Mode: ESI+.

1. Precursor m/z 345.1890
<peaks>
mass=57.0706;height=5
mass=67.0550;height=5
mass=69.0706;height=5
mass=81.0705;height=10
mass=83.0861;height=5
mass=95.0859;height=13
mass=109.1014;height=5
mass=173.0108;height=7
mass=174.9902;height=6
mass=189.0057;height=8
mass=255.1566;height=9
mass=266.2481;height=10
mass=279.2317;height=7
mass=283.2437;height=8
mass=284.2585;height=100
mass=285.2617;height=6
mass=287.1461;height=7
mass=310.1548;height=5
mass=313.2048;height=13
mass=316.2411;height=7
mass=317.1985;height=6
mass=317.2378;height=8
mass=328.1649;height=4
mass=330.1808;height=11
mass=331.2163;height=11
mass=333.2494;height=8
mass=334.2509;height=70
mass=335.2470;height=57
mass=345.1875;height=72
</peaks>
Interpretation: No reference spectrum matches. Formula: undetermined. Small ions: 109.1014 C8H13+, 95.0859 C7H11+, 83.0861 C6H11+, 81.0705 C6H9+, 69.0706 C5H9+. It comes off at 1946 s.

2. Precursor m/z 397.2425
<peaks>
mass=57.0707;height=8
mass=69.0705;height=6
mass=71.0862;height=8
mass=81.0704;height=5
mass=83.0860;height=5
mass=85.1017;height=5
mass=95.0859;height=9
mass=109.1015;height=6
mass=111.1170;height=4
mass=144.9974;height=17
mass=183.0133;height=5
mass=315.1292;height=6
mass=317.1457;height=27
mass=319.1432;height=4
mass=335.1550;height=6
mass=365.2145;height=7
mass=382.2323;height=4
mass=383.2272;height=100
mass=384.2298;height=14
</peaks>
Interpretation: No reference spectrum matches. Formula: undetermined. Small ions: 109.1015 C8H13+, 95.0859 C7H11+, 83.0860 C6H11+, 71.0862 C5H11+, 69.0705 C5H9+. It comes off at 1947 s.

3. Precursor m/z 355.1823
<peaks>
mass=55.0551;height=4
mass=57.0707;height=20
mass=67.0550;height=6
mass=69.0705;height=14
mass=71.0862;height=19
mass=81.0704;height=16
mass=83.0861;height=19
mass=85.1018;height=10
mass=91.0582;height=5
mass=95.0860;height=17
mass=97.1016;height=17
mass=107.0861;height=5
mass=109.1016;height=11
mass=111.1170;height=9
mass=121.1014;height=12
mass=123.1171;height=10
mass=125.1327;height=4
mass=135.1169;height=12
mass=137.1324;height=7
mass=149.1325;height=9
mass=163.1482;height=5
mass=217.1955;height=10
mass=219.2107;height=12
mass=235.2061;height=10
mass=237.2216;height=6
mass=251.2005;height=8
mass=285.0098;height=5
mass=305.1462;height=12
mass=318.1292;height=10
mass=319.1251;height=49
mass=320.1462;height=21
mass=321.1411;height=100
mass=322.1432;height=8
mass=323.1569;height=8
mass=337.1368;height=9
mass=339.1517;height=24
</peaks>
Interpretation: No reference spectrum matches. Formula: undetermined. Neutral losses: H2O + NH3 to 320.1462. Small ions: 163.1482 C12H19+, 149.1325 C11H17+, 137.1324 C10H17+, 135.1169 C10H15+, 123.1171 C9H15+, 121.1014 C9H13+, 111.1170 C8H15+, 109.1016 C8H13+, 97.1016 C7H13+, 95.0860 C7H11+, 85.1018 C6H13+, 83.0861 C6H11+, 81.0704 C6H9+, 71.0862 C5H11+, 69.0705 C5H9+, 67.0550 C5H7+. It comes off at 1947 s.

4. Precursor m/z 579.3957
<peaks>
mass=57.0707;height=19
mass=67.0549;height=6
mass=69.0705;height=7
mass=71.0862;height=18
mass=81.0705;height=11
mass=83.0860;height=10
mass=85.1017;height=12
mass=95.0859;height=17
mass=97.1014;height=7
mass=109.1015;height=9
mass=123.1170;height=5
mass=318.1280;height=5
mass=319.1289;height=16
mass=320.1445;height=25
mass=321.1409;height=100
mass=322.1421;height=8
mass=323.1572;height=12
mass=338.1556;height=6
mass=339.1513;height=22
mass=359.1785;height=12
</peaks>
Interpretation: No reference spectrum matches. Formula: undetermined. Small ions: 109.1015 C8H13+, 97.1014 C7H13+, 95.0859 C7H11+, 85.1017 C6H13+, 83.0860 C6H11+, 81.0705 C6H9+, 71.0862 C5H11+, 69.0705 C5H9+, 67.0549 C5H7+. It comes off at 1944 s.

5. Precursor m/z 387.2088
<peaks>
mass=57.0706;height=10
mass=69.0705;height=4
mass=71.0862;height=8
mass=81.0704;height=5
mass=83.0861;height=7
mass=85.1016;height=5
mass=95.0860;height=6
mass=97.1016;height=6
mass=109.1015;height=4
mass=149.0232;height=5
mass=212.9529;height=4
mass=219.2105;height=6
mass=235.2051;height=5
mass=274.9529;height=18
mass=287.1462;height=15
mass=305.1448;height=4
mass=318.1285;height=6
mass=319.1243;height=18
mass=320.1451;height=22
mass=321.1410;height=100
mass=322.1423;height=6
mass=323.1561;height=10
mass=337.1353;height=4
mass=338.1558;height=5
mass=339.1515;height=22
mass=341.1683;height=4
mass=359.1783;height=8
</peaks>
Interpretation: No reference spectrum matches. Formula: undetermined. Small ions: 97.1016 C7H13+, 95.0860 C7H11+, 83.0861 C6H11+, 71.0862 C5H11+. It comes off at 1943 s.

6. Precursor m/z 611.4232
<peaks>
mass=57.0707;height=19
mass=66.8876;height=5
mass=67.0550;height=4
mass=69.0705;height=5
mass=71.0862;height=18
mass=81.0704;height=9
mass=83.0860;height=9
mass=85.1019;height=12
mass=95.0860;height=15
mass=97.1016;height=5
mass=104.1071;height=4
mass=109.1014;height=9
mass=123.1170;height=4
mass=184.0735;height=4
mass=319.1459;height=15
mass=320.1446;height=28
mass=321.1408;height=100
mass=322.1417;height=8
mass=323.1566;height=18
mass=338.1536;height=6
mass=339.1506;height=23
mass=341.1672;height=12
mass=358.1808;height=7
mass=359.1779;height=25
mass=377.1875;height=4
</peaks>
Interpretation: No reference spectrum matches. Formula: undetermined. Small ions: 109.1014 C8H13+, 97.1016 C7H13+, 95.0860 C7H11+, 85.1019 C6H13+, 83.0860 C6H11+, 81.0704 C6H9+, 71.0862 C5H11+, 69.0705 C5H9+. It comes off at 1946 s.

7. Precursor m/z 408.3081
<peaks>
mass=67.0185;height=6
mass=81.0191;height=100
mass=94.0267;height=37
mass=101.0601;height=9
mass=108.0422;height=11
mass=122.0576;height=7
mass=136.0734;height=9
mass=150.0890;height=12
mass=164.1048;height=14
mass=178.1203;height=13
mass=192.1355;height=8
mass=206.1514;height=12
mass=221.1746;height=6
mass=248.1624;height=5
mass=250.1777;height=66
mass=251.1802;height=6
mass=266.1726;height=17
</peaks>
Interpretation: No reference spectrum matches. Formula: undetermined. Small ions: 101.0601 C5H9O2+, 67.0185 C4H3O+. It comes off at 1944 s.

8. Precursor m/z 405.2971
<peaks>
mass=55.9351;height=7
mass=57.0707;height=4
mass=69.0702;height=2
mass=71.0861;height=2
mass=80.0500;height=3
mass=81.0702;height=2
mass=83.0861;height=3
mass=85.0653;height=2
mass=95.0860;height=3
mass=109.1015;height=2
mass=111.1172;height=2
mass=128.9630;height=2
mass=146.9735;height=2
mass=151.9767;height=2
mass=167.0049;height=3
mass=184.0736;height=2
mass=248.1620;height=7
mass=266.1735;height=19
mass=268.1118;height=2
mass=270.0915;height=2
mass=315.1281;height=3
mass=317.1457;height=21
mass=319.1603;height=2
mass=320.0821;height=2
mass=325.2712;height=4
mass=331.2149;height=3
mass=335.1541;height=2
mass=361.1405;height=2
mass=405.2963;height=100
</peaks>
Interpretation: Best ion formula, uncertain: C23H42NaO4+. Another ion of the same compound would help confirm this. It comes off at 1944 s.

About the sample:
Source: Bathymodiolus azoricus
MS platform: Q Exactive
Preparation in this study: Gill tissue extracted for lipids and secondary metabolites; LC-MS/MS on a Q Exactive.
Material: gill tissue
Data set: Bathymodiolus comp
Tags: metabolomics
